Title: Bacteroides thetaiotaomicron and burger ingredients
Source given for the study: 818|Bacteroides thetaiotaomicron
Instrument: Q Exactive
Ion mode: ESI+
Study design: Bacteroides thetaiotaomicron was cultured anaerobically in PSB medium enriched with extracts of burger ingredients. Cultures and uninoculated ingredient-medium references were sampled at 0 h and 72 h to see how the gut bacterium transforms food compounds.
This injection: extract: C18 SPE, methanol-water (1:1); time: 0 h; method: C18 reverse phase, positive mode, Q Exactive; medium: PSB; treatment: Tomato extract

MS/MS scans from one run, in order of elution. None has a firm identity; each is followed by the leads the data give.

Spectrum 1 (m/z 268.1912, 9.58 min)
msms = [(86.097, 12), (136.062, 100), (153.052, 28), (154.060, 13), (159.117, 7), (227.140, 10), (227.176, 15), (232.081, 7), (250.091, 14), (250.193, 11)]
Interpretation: Small ions: 86.097 C5H12N+.

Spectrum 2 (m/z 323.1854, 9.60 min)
msms = [(55.018, 28, "C3H3O+"), (81.070, 23, "C6H9+"), (85.029, 18, "C4H5O2+"), (95.086, 21, "C7H11+"), (97.065, 100, "C6H9O+"), (123.080, 33, "C8H11O+"), (151.076, 39, "C9H11O2+"), (261.186, 35, "C17H25O2+"), (271.171, 20), (289.180, 52)]
Interpretation: Best ion formula, uncertain: C18H27O5+. Confidence 0.80.

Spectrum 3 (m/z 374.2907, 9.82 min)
msms = [(71.086, 8, "C5H11+"), (109.101, 11, "C8H13+"), (139.112, 30, "C9H15O+"), (151.112, 8, "C10H15O+"), (155.107, 15, "C9H15O2+"), (157.122, 100, "C9H17O2+"), (173.117, 20, "C9H17O3+"), (211.134, 14), (293.212, 66, "C18H29O3+"), (311.222, 35, "C18H31O4+")]
Interpretation: C20H40NO5+; most likely C20H36O5 as [M+NH4]+. No structure assigned. Class: Fatty Acyls. Confidence 0.85.

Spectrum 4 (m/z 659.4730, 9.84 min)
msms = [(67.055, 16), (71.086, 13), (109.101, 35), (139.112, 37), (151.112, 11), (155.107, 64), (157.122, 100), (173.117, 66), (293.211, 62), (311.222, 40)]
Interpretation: Tentative formulas, best first: C36H67O10+ (100% of fragment height). The first would be C36H66O10 as [M+H]+. Assuming C36H67O10+: main product ions: 311.222 C18H31O4+, 293.211 C18H29O3+, 173.117 C9H17O3+, 157.122 C9H17O2+, 155.107 C9H15O2+, 151.112 C10H15O+, 139.112 C9H15O+, 109.101 C8H13+, 71.086 C5H11+, 67.055 C5H7+.

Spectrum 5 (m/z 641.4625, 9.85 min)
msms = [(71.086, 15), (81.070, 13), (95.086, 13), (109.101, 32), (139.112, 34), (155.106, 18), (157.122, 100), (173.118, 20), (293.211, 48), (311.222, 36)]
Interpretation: Tentative formulas, best first: C36H65O9+ (100% of fragment height). The first would be C36H64O9 as [M+H]+. Assuming C36H65O9+: main product ions: 311.222 C18H31O4+, 293.211 C18H29O3+, 173.118 C9H17O3+, 157.122 C9H17O2+, 155.106 C9H15O2+, 139.112 C9H15O+, 109.101 C8H13+, 95.086 C7H11+, 81.070 C6H9+, 71.086 C5H11+.

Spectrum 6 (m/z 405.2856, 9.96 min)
msms = [(81.070, 14, "C6H9+"), (95.086, 17, "C7H11+"), (113.096, 13, "C7H13O+"), (121.101, 23, "C9H13+"), (139.112, 13, "C9H15O+"), (165.128, 17, "C11H17O+"), (277.216, 100, "C18H29O2+"), (295.228, 20), (351.254, 13, "C21H35O4+"), (369.265, 17, "C21H37O5+")]
Interpretation: Tentatively the lipid MG 18:1;O3 (C21H40O7, [M+H]+). Confidence 0.52.

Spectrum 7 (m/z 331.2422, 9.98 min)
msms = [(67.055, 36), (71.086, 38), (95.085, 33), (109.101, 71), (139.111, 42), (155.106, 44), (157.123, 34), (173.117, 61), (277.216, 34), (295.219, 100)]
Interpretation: Small ions: 109.101 C8H13+, 95.085 C7H11+, 71.086 C5H11+, 67.055 C5H7+.

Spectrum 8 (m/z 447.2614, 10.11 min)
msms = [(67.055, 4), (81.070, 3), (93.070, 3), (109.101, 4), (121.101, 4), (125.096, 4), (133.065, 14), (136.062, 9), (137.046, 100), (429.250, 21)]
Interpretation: Tentative formulas, best first: C23H35N4O5+ (94% of fragment height). Small ions: 137.046 C5H5N4O+, 136.062 C5H6N5+.

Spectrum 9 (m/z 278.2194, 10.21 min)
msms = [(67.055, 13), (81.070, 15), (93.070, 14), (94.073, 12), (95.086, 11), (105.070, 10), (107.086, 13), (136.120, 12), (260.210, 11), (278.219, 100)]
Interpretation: C18H29O2+; most likely C18H30O3 as [M+H-H2O]+. No structure assigned. What was isolated is the M+1 isotope of that ion. Confidence 0.78.

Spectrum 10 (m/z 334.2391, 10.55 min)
msms = [(58.066, 21, "C3H8N+"), (95.086, 8, "C7H11+"), (105.070, 12, "C8H9+"), (112.076, 19, "C6H10NO+"), (119.086, 14, "C9H11+"), (133.101, 12, "C10H13+"), (147.117, 9, "C11H15+"), (275.201, 29, "C18H27O2+"), (316.227, 8, "C20H30NO2+"), (334.239, 100, "precursor")]
Interpretation: Best ion formula, uncertain: C20H32NO3+. Confidence 0.80.

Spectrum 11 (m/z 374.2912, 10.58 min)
msms = [(83.049, 10, "C5H7O+"), (93.070, 12, "C7H9+"), (95.085, 9, "C7H11+"), (109.101, 15, "C8H13+"), (121.101, 9, "C9H13+"), (125.096, 16, "C8H13O+"), (139.112, 9, "C9H15O+"), (155.107, 34, "C9H15O2+"), (157.123, 100, "C9H17O2+"), (173.118, 46, "C9H17O3+")]
Interpretation: Best ion formula, uncertain: C20H40NO5+. Confidence 0.69.

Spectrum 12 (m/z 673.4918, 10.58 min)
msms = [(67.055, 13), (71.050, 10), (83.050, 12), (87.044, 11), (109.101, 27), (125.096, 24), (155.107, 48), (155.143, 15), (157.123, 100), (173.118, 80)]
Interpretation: Tentative formulas, best first: C36H70N2O7P+ (100% of fragment height). Small ions: 173.118 C9H17O3+, 157.123 C9H17O2+, 155.143 C10H19O+, 155.107 C9H15O2+, 125.096 C8H13O+, 109.101 C8H13+, 87.044 C4H7O2+, 83.050 C5H7O+, 71.050 C4H7O+, 67.055 C5H7+.

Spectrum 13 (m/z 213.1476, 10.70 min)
msms = [(67.055, 53, "C5H7+"), (81.070, 90, "C6H9+"), (83.086, 26, "C6H11+"), (93.070, 57, "C7H9+"), (95.086, 28, "C7H11+"), (107.086, 35, "C8H11+"), (135.117, 29, "C10H15+"), (149.133, 52, "C11H17+"), (159.117, 25, "C12H15+"), (172.170, 100)]
Interpretation: Composition C12H21O3+; not identified further. Confidence 1.00.
Ranked candidates for C12H22O4 [M+H-H2O]+: Dodecanedioic acid, O=C(O)CCCCCCCCCCC(=O)O, p=13% | something else, p=87%

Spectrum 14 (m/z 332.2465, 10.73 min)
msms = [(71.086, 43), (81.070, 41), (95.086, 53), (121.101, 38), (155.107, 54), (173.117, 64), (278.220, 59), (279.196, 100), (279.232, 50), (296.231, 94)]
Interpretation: Small ions: 121.101 C9H13+, 95.086 C7H11+, 81.070 C6H9+, 71.086 C5H11+.

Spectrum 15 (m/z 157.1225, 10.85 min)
msms = [(55.055, 24, "C4H7+"), (69.070, 33, "C5H9+"), (74.938, 23), (79.054, 24, "C6H7+"), (81.070, 19, "C6H9+"), (83.049, 59, "C5H7O+"), (87.044, 42, "C4H7O2+"), (93.070, 33, "C7H9+"), (95.086, 22, "C7H11+"), (115.964, 100)]
Interpretation: C9H17O2+; most likely C9H16O2 as [M+H]+. No structure assigned. Confidence 0.93.
Ranked candidates for C9H16O2 [M+H]+: 4-Hydroxynonenal, CCCCCC(O)C=CC=O, p=26% | Chalcogran, CCC1CCC2(CCCO2)O1, p=3% | something else, p=71%
